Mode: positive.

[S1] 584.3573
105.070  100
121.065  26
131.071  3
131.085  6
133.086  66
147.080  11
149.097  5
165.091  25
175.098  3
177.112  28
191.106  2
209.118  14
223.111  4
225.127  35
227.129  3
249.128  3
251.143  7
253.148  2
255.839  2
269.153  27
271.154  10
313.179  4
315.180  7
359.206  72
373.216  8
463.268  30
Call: Ranked ion formulas (unconfirmed): C34H50NO7+ (97% of fragment height). If C34H50NO7+: fragments: 463.268 C26H39O7+, 359.206 C18H31O7+, 315.180 C16H27O6+, 271.154 C14H23O5+, 269.153 C18H21O2+, 251.143 C18H19O+, 225.127 C16H17O+, 223.111 C16H15O+, 209.118 C12H17O3+, 165.091 C10H13O2+, 149.097 C10H13O+, 147.080 C10H11O+, 131.085 C10H11+, 121.065 C8H9O+, 105.070 C8H9+. RT = 13.6 min

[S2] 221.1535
99.080  2 "C6H11O+"
115.054  2 "C9H7+"
119.049  1 "C8H7O+"
123.044  1 "C7H7O2+ (loss of C7H14)"
123.080  1 "C8H11O+ (loss of C6H10O)"
123.117  1 "C9H15+ (loss of C5H6O2)"
133.065  2 "C9H9O+ (loss of C5H12O)"
135.080  2 "C9H11O+ (loss of C5H10O)"
137.060  1 "C8H9O2+ (loss of C6H12)"
137.096  1 "C9H13O+ (loss of C5H8O)"
147.080  4 "C10H11O+ (loss of C4H10O)"
149.059  1 "C9H9O2+ (loss of C5H12)"
149.096  1 "C10H13O+ (loss of C4H8O)"
151.075  6 "C9H11O2+ (loss of C5H10)"
151.112  1 "C10H15O+ (loss of C4H6O)"
160.927  2
161.096  2 "C11H13O+ (loss of C3H8O)"
165.054  1
165.091  4 "C10H13O2+ (loss of C4H8)"
175.112  3 "C12H15O+ (loss of C2H6O)"
178.077  2
179.107  1 "C11H15O2+ (loss of C3H6)"
193.101  8
193.122  4 "C12H17O2+ (loss of C2H4)"
203.086  1
203.143  4 "C14H19O+ (loss of H2O)"
203.180  2
221.154  100 "precursor"
Call: Ion C14H21O2+, likely [M+H]+ of C14H20O2; structure open. RT = 13.7 min

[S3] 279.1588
149.023  100 "C8H5O3+"
261.220  2
Call: [M+H]+ of C16H22O4; a weak lead is Dibutyl phthalate, CCCCOC(=O)c1ccccc1C(=O)OCCCC or something close to it. Likely class: Benzene and substituted derivatives. RT = 13.1 min.
Candidates for C16H22O4 [M+H]+, with the chance of each: Dibutyl phthalate, CCCCOC(=O)c1ccccc1C(=O)OCCCC: 52%; Diisobutyl phthalate, CC(C)COC(=O)c1ccccc1C(=O)OCC(C)C: 7%; MEHP, CCCCC(CC)COC(=O)c1ccccc1C(=O)O: 5%; not listed: 36%

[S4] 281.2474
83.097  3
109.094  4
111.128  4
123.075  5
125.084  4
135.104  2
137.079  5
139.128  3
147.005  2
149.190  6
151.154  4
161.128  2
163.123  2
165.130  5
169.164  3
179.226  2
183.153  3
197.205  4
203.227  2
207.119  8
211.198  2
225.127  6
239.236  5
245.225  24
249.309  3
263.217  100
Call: Tentative composition C18H33O2+. Much of the strong signal is not assigned to this ion. RT = 14.2 min

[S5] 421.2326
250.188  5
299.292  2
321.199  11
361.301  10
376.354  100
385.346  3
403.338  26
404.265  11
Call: The ion is C18H39NaO7P+. This scan alone may not settle the call. Much of the strong signal is not assigned to this ion. RT = 13.8 min

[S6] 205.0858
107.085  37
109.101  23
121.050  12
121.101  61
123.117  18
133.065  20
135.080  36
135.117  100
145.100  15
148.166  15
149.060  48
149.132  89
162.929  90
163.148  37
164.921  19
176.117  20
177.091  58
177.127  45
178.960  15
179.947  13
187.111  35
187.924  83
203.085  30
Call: Tentative composition C12H13O3+. The call may need more than this one scan. RT = 13.2 min

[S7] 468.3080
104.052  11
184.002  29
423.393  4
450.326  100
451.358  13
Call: The ion is C22H47NO7P+. This scan alone may not settle the call. Much of the strong signal is not assigned to this ion. RT = 14.0 min

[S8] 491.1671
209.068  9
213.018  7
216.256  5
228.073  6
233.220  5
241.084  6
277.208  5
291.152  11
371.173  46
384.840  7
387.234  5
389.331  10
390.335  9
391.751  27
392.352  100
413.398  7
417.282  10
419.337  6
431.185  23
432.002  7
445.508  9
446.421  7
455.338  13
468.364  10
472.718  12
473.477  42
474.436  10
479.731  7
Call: Tentative composition C26H28NaO8+. This ion alone may not settle the call. Much of the strong signal is not assigned to this ion. RT = 13.5 min

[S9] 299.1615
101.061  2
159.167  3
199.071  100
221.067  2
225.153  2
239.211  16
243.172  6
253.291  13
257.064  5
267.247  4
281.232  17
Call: The ion is C12H28O6P+. This scan alone may not settle the call. RT = 13.8 min

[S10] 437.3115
308.196  85 "C16H26N3O3+"
374.243  54 "C21H32N3O3+ (loss of C2H9NO)"
392.254  100 "C21H34N3O4+ (loss of C2H7N)"
Call: Tentative composition C23H41N4O4+. RT = 13.9 min

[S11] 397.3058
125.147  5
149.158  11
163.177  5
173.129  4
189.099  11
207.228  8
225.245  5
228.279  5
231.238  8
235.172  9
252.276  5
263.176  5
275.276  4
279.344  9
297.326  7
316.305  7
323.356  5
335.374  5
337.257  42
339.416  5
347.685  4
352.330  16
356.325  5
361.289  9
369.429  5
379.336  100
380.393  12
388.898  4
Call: Tentative composition C22H41N2O4+. This scan alone may not settle the call. Much of the strong signal is not assigned to this ion. RT = 14.4 min

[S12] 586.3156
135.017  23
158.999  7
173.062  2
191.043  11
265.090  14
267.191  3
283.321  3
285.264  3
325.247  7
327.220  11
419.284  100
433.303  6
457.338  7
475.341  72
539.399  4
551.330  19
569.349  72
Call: The ion is C36H44NO6+. This scan alone may not settle the call. Much of the strong signal is not assigned to this ion. RT = 13.2 min

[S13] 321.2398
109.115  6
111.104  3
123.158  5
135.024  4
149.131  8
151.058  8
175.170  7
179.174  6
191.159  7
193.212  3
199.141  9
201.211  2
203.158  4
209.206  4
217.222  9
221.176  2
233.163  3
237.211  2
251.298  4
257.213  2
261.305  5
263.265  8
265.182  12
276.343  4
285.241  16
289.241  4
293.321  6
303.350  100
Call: Tentative composition C18H34NaO3+. This scan alone may not settle the call. Much of the strong signal is not assigned to this ion. RT = 14.3 min

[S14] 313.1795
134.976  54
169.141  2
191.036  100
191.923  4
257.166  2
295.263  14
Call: The ion is C20H25O3+. This scan alone may not settle the call. Much of the strong signal is not assigned to this ion. RT = 13.7 min

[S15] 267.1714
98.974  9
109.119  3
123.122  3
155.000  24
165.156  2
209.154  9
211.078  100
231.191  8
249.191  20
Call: The ion is C12H28O4P+. This scan alone may not settle the call. Much of the strong signal is not assigned to this ion. RT = 13.3 min

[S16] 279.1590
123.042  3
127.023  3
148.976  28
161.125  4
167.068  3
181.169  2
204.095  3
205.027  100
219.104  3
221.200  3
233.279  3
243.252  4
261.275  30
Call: The ion is C16H23O4+. This scan alone may not settle the call. Much of the strong signal is not assigned to this ion. RT = 14.2 min

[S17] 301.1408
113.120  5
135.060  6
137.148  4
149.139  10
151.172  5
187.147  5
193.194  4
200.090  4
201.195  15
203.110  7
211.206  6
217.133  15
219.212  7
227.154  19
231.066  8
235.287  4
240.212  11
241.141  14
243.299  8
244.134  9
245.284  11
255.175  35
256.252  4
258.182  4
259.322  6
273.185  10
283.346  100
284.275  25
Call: The ion is C16H22NaO4+. This scan alone may not settle the call. Much of the strong signal is not assigned to this ion. RT = 13.9 min

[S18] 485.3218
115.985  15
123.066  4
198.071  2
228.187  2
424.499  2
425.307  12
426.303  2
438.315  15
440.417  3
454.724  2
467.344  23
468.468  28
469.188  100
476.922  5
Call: Tentative composition C25H45N2O7+. This scan alone may not settle the call. Much of the strong signal is not assigned to this ion. RT = 13.8 min

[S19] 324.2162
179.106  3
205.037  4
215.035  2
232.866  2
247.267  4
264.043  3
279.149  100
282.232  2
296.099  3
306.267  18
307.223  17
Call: Tentative composition C18H30NO4+. RT = 13.3 min

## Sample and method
Organism: Homo sapiens
MS platform: LTQ Orbitrap Velos
Preparation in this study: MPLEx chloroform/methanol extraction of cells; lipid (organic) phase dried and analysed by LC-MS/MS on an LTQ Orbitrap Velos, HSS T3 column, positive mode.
Sample: treatment: icMERS-CoV infection; method: lipidomics LC-MS/MS, positive mode, HSS T3, LTQ Orbitrap Velos; material: primary lung fibroblasts; time: 48 h
Project: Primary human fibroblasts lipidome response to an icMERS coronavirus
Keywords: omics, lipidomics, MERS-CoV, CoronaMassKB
